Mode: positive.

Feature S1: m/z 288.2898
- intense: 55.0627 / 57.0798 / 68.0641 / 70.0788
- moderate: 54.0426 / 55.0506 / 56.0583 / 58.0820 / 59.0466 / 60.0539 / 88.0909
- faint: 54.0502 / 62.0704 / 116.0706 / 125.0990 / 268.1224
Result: Tentative composition C17H38NO2+. A better scan would help confirm this. Some main peaks are unassigned, so the spectrum may be mixed. RT = 2.0 min

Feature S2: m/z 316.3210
- intense: 55.0536 [C4H7+] / 57.0687 [C4H9+] / 70.0643 [C4H8N+]
- moderate: 68.0501 [C4H6N+] / 71.0625 / 88.0735
- faint: 53.0355 / 54.0342 / 58.0721 / 60.0415 / 62.0596 / 71.0837 / 168.0047 / 222.8829
Result: [M+H]+ of C19H41NO2; a weak lead is 2-[2-hydroxyethyl(pentadecyl)amino]ethanol, CCCCCCCCCCCCCCCN(CCO)CCO or something close to it. Class: Organonitrogen compounds. RT = 2.2 min.
Ranked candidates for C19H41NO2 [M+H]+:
  55% 2-[2-hydroxyethyl(pentadecyl)amino]ethanol, CCCCCCCCCCCCCCCN(CCO)CCO
  45% something else

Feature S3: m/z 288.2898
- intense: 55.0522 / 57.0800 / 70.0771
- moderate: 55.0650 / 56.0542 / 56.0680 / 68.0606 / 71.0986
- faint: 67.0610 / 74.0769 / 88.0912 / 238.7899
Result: Tentative composition C17H38NO2+. A better scan would help confirm this. Some main peaks are unassigned, so the spectrum may be mixed. RT = 2.0 min

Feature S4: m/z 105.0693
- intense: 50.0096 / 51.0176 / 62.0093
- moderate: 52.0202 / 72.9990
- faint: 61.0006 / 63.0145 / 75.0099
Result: The ion is C8H9+. Some main peaks are unassigned, so the spectrum may be mixed. RT = 1.9 min

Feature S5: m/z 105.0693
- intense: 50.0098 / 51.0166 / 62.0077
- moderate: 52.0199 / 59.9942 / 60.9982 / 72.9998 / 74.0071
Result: The ion is C8H9+. Some main peaks are unassigned, so the spectrum may be mixed. RT = 1.9 min

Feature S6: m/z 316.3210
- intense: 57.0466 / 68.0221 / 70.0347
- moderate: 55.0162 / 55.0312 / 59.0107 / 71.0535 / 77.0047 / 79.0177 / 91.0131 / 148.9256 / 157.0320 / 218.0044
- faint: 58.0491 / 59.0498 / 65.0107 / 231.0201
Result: The ion is C19H42NO2+. A better scan would help confirm this. Some main peaks are unassigned, so the spectrum may be mixed. RT = 2.2 min

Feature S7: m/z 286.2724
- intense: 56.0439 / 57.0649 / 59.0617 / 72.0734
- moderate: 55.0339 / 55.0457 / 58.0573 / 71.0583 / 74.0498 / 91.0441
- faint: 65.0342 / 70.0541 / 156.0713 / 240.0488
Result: The ion is C17H36NO2+. A better scan would help confirm this. Some main peaks are unassigned, so the spectrum may be mixed. RT = 2.1 min

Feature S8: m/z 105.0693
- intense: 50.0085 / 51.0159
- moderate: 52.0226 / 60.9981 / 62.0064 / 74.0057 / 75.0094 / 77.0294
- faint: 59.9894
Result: The ion is C8H9+. Some main peaks are unassigned, so the spectrum may be mixed. RT = 1.9 min

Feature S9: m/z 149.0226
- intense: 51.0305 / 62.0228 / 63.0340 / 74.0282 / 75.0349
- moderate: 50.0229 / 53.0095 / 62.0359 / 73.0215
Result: Tentative composition C8H5O3+. Some main peaks are unassigned, so the spectrum may be mixed. RT = 2.0 min

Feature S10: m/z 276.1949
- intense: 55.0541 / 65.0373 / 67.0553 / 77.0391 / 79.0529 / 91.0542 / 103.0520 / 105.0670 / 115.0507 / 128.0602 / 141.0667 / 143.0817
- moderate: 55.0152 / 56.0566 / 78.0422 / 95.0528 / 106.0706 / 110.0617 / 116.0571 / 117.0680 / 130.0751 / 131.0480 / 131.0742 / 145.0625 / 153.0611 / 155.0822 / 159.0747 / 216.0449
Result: The ion is C17H26NO2+. RT = 2.3 min

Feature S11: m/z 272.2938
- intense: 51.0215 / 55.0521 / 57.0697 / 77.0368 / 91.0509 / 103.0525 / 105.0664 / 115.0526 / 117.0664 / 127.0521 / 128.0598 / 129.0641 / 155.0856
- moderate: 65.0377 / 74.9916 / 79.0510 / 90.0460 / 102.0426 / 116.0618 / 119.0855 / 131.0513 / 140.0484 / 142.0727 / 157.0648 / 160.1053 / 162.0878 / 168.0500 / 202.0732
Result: Tentative composition C17H38NO+. A better scan would help confirm this. Some main peaks are unassigned, so the spectrum may be mixed. RT = 2.3 min

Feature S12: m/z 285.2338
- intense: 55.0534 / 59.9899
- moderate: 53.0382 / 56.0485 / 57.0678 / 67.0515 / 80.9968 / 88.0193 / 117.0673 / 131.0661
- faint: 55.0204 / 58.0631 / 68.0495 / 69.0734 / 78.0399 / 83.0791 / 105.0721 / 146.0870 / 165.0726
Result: By mass alone: 56.0485 C3H6N+, 55.0534 C4H7+. Candidate ion formulas, none certain: C16H33N2S+, score 0.14. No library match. RT = 2.2 min

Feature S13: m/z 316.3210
- intense: 55.0525 [C4H7+] / 57.0694 [C4H9+] / 70.0642 [C4H8N+]
- moderate: 52.0266 / 68.0472 / 69.0682 [C5H9+] / 126.9655 / 143.0616
- faint: 58.0673 / 65.0378 [C5H5+] / 71.0618
Result: [M+H]+ of C19H41NO2; a weak lead is 2-[2-hydroxyethyl(pentadecyl)amino]ethanol, CCCCCCCCCCCCCCCN(CCO)CCO or something close to it. RT = 2.2 min.
Ranked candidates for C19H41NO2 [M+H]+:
  54% 2-[2-hydroxyethyl(pentadecyl)amino]ethanol, CCCCCCCCCCCCCCCN(CCO)CCO
  46% something else

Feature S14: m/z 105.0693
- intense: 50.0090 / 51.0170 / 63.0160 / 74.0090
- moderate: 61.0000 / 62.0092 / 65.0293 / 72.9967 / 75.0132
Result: The ion is C8H9+. Some main peaks are unassigned, so the spectrum may be mixed. RT = 1.9 min

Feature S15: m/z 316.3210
- intense: 51.0252 / 55.0392 / 55.0542 [C4H7+] / 57.0704 [C4H9+] / 67.0531 [C5H7+] / 69.0703 [C5H9+] / 70.0636 [C4H8N+] / 115.0308 / 172.0257
- moderate: 53.0355 / 55.0178 [C3H3O+] / 56.0355 / 60.0443 [C2H6NO+] / 68.0464 / 77.0412 / 81.0667 / 88.0176 / 88.0763 [C4H10NO+] / 89.0415 / 91.0589 / 116.0584 / 128.0357 / 143.0575 / 204.2366 / 214.0639 / 231.0873
- faint: 64.0308
Result: Tentative composition C19H42NO2+. RT = 2.2 min

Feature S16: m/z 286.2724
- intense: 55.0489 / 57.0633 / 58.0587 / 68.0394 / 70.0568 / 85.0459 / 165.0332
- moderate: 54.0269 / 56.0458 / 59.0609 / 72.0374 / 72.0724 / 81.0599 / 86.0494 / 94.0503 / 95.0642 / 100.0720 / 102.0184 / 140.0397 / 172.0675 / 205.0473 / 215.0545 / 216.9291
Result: Tentative composition C17H36NO2+. Some main peaks are unassigned, so the spectrum may be mixed. RT = 2.1 min

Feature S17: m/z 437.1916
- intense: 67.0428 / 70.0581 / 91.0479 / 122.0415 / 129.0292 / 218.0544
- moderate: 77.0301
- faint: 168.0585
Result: Tentative composition C24H30NaO6+. A better scan would help confirm this. Some main peaks are unassigned, so the spectrum may be mixed. RT = 2.1 min

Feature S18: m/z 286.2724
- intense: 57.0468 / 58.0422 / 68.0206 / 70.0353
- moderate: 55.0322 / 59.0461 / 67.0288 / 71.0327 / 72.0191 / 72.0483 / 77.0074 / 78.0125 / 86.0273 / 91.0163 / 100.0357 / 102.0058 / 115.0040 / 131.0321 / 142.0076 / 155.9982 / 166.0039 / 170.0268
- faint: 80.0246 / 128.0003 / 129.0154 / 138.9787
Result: Tentative composition C17H36NO2+. Some main peaks are unassigned, so the spectrum may be mixed. RT = 2.1 min

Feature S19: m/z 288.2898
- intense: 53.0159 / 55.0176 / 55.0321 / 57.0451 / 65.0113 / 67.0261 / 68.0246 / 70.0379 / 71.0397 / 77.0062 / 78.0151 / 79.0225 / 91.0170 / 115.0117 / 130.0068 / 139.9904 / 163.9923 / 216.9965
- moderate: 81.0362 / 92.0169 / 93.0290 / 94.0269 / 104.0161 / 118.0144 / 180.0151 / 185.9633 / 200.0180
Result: Tentative composition C17H38NO2+. A better scan would help confirm this. Some main peaks are unassigned, so the spectrum may be mixed. RT = 2.2 min

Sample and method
Organism: Antarctic bacteria
Acquired on: Agilent QTOF
Preparation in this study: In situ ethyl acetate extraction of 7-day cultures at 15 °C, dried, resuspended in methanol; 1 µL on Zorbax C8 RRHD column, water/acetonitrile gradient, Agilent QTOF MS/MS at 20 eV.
This injection: medium: IMA; treatment: sodium nitroprusside (SNP)
Dataset: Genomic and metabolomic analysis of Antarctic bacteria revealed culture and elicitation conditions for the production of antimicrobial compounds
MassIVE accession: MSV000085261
